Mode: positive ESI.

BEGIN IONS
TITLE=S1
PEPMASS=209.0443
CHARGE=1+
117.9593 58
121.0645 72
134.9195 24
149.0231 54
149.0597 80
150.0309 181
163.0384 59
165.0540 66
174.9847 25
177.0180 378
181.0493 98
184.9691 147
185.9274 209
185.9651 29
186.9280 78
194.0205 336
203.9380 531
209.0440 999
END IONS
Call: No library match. Formula: undetermined. Fragments with one fitting formula: 121.0645 C8H9O+. Retention 3.0 min.

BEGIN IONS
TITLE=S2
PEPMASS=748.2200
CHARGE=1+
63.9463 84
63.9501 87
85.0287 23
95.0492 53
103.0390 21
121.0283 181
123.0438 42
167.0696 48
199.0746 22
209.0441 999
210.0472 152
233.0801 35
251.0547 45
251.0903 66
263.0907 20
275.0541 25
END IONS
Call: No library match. Formula: undetermined. Fragments with one fitting formula: 95.0492 C6H7O+. Retention 3.0 min.

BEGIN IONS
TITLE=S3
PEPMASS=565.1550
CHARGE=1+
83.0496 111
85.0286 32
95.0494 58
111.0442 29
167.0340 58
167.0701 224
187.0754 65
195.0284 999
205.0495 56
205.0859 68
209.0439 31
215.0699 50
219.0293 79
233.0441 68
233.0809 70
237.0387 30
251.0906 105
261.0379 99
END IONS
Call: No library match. Formula: undetermined. Fragments with one fitting formula: 95.0494 C6H7O+, 83.0496 C5H7O+. Retention 3.2 min.

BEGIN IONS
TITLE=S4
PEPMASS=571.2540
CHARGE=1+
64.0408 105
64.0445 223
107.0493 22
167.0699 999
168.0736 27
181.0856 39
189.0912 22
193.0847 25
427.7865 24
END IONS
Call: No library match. Formula: undetermined. Retention 3.3 min.

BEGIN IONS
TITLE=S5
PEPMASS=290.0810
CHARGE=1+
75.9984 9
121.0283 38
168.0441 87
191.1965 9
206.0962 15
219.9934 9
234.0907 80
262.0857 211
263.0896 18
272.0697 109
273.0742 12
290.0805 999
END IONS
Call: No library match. Formula: undetermined. Retention 3.5 min.

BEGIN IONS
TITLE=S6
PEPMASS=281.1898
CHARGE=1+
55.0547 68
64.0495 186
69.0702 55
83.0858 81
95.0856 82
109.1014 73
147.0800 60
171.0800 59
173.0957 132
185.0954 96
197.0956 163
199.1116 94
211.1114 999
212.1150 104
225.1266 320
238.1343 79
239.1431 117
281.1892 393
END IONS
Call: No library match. Formula: undetermined. Fragments with one fitting formula: 109.1014 C8H13+, 95.0856 C7H11+, 83.0858 C6H11+, 69.0702 C5H9+, 55.0547 C4H7+. Retention 3.5 min.

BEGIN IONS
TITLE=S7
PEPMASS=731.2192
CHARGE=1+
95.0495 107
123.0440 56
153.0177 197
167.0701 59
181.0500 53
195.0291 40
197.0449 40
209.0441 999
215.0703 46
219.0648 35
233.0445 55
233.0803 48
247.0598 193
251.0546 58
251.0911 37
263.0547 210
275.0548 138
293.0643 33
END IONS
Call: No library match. Formula: undetermined. Fragments with one fitting formula: 123.0440 C7H7O2+, 95.0495 C6H7O+. Retention 3.6 min.

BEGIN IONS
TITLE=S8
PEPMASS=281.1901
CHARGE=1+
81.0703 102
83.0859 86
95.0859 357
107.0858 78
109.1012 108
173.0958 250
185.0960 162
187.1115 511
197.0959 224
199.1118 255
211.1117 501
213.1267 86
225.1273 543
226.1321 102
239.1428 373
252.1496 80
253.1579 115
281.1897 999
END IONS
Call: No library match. Formula: undetermined. Fragments with one fitting formula: 109.1012 C8H13+, 107.0858 C8H11+, 95.0859 C7H11+, 83.0859 C6H11+, 81.0703 C6H9+. Retention 3.9 min.

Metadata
Sample origin: Euphorbiaceae
Mass spectrometer: Q-Exactive Plus
Preparation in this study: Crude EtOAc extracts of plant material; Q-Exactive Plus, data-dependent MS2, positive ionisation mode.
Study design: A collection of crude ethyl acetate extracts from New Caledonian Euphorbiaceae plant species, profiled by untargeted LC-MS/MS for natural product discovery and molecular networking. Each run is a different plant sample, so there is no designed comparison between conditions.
Extract: ethyl acetate
Setting: New Caledonia
Material: plant crude extract
Method: Q-Exactive Plus, ddMS2, positive mode
Study: New Caledonian Euphorbiaceae part1
Tags: euphorbiaceae, new-caledonia
Repository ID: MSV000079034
